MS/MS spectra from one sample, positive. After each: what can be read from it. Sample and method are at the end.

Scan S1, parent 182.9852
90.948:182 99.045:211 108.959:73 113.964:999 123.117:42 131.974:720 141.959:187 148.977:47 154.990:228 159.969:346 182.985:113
Likely inorganic or metal-containing ion. This scan alone may not settle the call. tR 9.0 min.

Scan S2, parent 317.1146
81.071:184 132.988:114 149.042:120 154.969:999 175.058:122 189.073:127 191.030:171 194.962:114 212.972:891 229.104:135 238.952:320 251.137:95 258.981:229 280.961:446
Low-mass fragments fit 81.071 C6H9+. Formula: undetermined. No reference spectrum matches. tR 10.6 min.

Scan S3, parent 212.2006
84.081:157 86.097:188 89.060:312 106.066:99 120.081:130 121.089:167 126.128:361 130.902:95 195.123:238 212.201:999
Likely formula C13H25NO ([M+H]+, ion C13H26NO+). tR 10.6 min.

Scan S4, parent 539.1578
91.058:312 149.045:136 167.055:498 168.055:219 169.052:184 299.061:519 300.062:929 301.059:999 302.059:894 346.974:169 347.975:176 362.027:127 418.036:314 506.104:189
Low-mass fragments fit 168.055 C10H6N3+, 149.045 C5H9O5+. Formula: undetermined. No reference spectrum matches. tR 12.0 min.

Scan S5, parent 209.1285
84.960:190 102.971:73 106.066:55(C7H8N+) 120.981:68 133.076:355(C8H9N2+ loss of C3H8O2) 133.089:62 143.997:73 147.092:130(C9H11N2+ loss of C2H6O2) 149.108:41(C9H13N2+ loss of C2H4O2) 161.107:161(C10H13N2+ loss of CH4O2) 175.123:999 191.118:664(C11H15N2O+ loss of H2O) 209.129:698(C11H17N2O2+ (precursor))
Composition C11H17N2O2+; not identified further. Likely class: Benzene and substituted derivatives. tR 9.0 min.

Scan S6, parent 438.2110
311.165:275(C20H23O3+) 315.159:223(C19H23O4+) 329.175:385(C20H25O4+) 339.159:232(C21H23O4+ loss of CH9NO4) 343.156:353(C20H23O5+ loss of C2H9NO3) 357.170:656(C21H25O5+ loss of CH7NO3) 357.207:270 361.163:422(C20H25O6+ loss of C2H7NO2) 375.180:614(C21H27O6+ loss of CH5NO2) 385.159:494 385.202:318 403.172:999 403.214:226 421.186:714(C22H29O8+ loss of NH3)
Likely formula C22H28O8 ([M+NH4]+, ion C22H32NO8+). tR 7.1 min.

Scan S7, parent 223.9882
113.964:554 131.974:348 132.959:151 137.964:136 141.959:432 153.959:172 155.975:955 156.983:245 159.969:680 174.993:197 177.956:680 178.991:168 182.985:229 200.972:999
Likely inorganic or metal-containing ion. tR 7.3 min.

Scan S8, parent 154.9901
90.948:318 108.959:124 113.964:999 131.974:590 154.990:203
Likely inorganic or metal-containing ion. tR 7.3 min.

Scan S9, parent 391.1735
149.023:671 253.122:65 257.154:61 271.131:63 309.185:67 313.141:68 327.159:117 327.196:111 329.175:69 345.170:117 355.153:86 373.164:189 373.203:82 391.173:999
Mass differences fit H2O to 373.164, 2 H2O to 355.153, CH2O2 to 345.170, CH2O2 + H2O to 327.159. Tentative formulas, best first: C21H27O7+, score 0.73. The first would be C21H26O7 as [M+H]+. Assuming C21H27O7+: fragment formulas: 373.164 C21H25O6+, 345.170 C20H25O5+, 329.175 C20H25O4+, 327.159 C20H23O4+, 257.154 C17H21O2+, 253.122 C17H17O2+, 149.023 C8H5O3+. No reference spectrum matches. tR 7.2 min.

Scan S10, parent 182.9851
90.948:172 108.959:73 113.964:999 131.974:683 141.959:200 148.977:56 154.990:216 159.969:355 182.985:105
Likely inorganic or metal-containing ion. tR 8.7 min.

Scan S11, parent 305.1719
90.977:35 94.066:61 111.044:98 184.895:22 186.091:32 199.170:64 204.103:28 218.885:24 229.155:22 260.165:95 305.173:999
Composition C16H26NaO4+; not identified further. Another ion of the same compound would help confirm this. tR 10.1 min.

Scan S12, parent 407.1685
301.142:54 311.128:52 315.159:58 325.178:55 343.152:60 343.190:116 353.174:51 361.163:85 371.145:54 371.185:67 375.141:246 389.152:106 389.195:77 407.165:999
Mass differences fit CH2O2 to 361.163. Formula: undetermined. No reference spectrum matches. tR 7.2 min.

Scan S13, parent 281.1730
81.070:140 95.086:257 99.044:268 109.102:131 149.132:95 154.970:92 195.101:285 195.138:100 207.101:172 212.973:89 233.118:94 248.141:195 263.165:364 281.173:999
Low-mass fragments fit 149.132 C11H17+, 109.102 C8H13+, 99.044 C5H7O2+, 95.086 C7H11+, 81.070 C6H9+. Tentative formulas, best first: C10H26N4O3P+, score 0.18. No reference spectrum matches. tR 10.5 min.

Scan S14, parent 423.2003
281.154:103(C19H21O2+) 299.164:110(C19H23O3+) 313.180:102(C20H25O3+) 327.123:88(C19H19O5+ loss of C3H12O3) 327.159:124(C20H23O4+ loss of C2H8O4) 341.120:320 341.174:129(C21H25O4+ loss of CH6O4) 345.171:123(C20H25O5+ loss of C2H6O3) 359.186:175(C21H27O5+ loss of CH2O2 + H2O) 387.181:112(C22H27O6+ loss of 2 H2O) 391.137:127 405.152:124 405.197:152 423.202:999(C22H31O8+ (precursor))
Ion formula probably C22H31O8+. tR 6.8 min.

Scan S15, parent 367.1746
201.128:232(C14H17O+) 229.122:305(C15H17O2+) 243.139:412(C16H19O2+) 257.153:349(C17H21O2+) 285.148:305(C18H21O3+ loss of CH6O4) 289.144:351(C17H21O4+ loss of C2H6O3) 303.159:528(C18H23O4+ loss of CH2O2 + H2O) 313.179:588 317.137:240 321.170:368(C18H25O5+ loss of CH2O2) 331.154:254(C19H23O5+ loss of 2 H2O) 331.190:349 349.164:531(C19H25O6+ loss of H2O) 367.174:999(C19H27O7+ (precursor))
Likely formula C19H26O7 ([M+H]+, ion C19H27O7+). tR 7.1 min.

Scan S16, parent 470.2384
103.076:127(C5H11O2+) 131.070:999(C6H11O3+) 343.153:163(C20H23O5+) 357.170:185(C21H25O5+) 375.181:165(C21H27O6+ loss of C2H9NO3) 385.163:140 389.157:149 389.199:242 399.177:132 403.176:186(C22H27O7+ loss of CH9NO2) 417.190:277(C23H29O7+ loss of 2 H2O + NH3) 421.187:167(C22H29O8+ loss of CH7NO) 435.207:284 453.214:141(C23H33O9+ loss of NH3)
Ion formula probably C23H36NO9+. tR 7.2 min.

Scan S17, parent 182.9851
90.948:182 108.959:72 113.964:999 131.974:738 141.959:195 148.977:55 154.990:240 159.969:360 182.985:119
Likely inorganic or metal-containing ion. tR 8.2 min.

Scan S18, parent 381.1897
243.138:133(C16H19O2+) 257.154:137(C17H21O2+) 275.165:101(C17H23O3+) 285.148:130(C18H21O3+ loss of C2H8O4) 299.165:151(C19H23O3+ loss of CH6O4) 303.160:193(C18H23O4+ loss of C2H6O3) 317.173:230 318.180:118 327.158:98(C20H23O4+ loss of 3 H2O) 335.186:123(C19H27O5+ loss of CH2O2) 345.168:215 346.172:180 363.181:226(C20H27O6+ loss of H2O) 381.191:999(C20H29O7+ (precursor))
Ion formula probably C20H29O7+. tR 7.6 min.

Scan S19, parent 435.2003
107.086:75(C8H11+) 267.139:56(C18H19O2+) 285.149:398(C18H21O3+) 303.160:79(C18H23O4+) 313.144:103(C19H21O4+) 331.154:296(C19H23O5+) 353.172:75 359.186:79(C21H27O5+ loss of C2H4O3) 381.170:100(C23H25O5+ loss of 3 H2O) 389.195:71(C22H29O6+ loss of CH2O2) 399.179:360(C23H27O6+ loss of 2 H2O) 403.174:104 417.190:999(C23H29O7+ loss of H2O) 435.200:702(C23H31O8+ (precursor))
Likely formula C23H30O8 ([M+H]+, ion C23H31O8+). tR 8.0 min.

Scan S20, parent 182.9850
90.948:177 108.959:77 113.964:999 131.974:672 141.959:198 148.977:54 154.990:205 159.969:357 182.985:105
Likely inorganic or metal-containing ion. tR 7.5 min.

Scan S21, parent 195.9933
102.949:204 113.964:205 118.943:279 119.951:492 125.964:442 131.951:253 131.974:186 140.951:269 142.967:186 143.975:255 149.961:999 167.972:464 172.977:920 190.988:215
Likely inorganic or metal-containing ion. tR 7.2 min.

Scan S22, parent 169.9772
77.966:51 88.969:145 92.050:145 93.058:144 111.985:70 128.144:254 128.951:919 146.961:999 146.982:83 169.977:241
Likely inorganic or metal-containing ion. tR 7.4 min.

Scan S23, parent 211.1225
91.055:196(C7H7+) 94.065:93(C6H8N+) 95.049:27 96.993:21 109.065:250 112.092:24 118.065:139(C8H8N+ loss of C6H7N) 119.060:77(C7H7N2+ loss of C7H8) 151.112:29 172.135:23 191.883:28 194.096:230(C14H12N+ loss of NH3) 196.100:112(C13H12N2+•) 211.123:999(C14H15N2+ (precursor))
Likely formula C14H14N2 ([M+H]+, ion C14H15N2+). tR 10.9 min.

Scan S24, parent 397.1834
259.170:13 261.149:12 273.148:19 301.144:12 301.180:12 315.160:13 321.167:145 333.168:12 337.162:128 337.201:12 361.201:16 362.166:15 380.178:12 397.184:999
Mass differences fit C2H4O2 to 337.162. Tentative formulas, best first: C18H30NaO8+, score 0.18. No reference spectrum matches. tR 7.7 min.

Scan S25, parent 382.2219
219.103:147(C13H15O3+) 219.138:150(C14H19O2+) 231.174:166(C16H23O+) 259.169:266(C17H23O2+) 273.185:136(C18H25O2+) 277.180:607(C17H25O3+) 283.169:162(C19H23O2+ loss of CH9NO4) 301.180:484(C19H25O3+ loss of CH7NO3) 305.175:130(C18H25O4+ loss of C2H7NO2) 319.153:141 319.190:272(C19H27O4+ loss of CH5NO2) 329.174:225 347.185:999(C20H27O5+ loss of H2O + NH3) 365.196:634(C20H29O6+ loss of NH3)
Likely formula C20H28O6 ([M+NH4]+, ion C20H32NO6+). tR 7.7 min.

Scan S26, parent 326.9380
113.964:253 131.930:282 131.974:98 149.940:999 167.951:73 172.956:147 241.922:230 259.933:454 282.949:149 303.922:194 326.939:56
Likely inorganic or metal-containing ion. tR 7.5 min.

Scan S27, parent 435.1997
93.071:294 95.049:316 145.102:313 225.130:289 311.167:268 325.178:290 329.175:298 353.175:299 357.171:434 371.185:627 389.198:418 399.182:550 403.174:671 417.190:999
Mass differences fit H2O to 417.190, CH4O to 403.174, CH2O2 + H2O to 371.185. Low-mass fragments fit 145.102 C11H13+, 95.049 C6H7O+. Formula: undetermined. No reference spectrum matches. tR 7.3 min.

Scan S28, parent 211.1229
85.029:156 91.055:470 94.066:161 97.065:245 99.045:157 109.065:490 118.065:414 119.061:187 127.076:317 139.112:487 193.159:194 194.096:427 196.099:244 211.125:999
Mass differences fit NH3 to 194.096. Low-mass fragments fit 119.061 C7H7N2+, 118.065 C8H8N+, 94.066 C6H8N+, 91.055 C7H7+. Possible markers: 91.055 (benzyl or tropylium). Formula: undetermined. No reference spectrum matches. tR 10.0 min.

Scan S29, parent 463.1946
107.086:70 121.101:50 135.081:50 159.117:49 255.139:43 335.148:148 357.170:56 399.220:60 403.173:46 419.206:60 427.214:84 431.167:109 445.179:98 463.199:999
Mass differences fit CO2 to 419.206, C2H4O2 to 403.173. Low-mass fragments fit 159.117 C12H15+, 135.081 C9H11O+, 121.101 C9H13+, 107.086 C8H11+. Formula: undetermined. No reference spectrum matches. tR 7.2 min.

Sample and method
Source given for the study: environmental samples
Instrument: Q Exactive
Preparation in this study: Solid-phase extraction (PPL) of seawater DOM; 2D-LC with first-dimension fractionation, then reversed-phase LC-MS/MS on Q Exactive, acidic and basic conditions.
Setting: surface seawater, pier
Material: seawater dissolved organic matter
Method: acidic mobile phase
Title: 2D-DOM I
Repository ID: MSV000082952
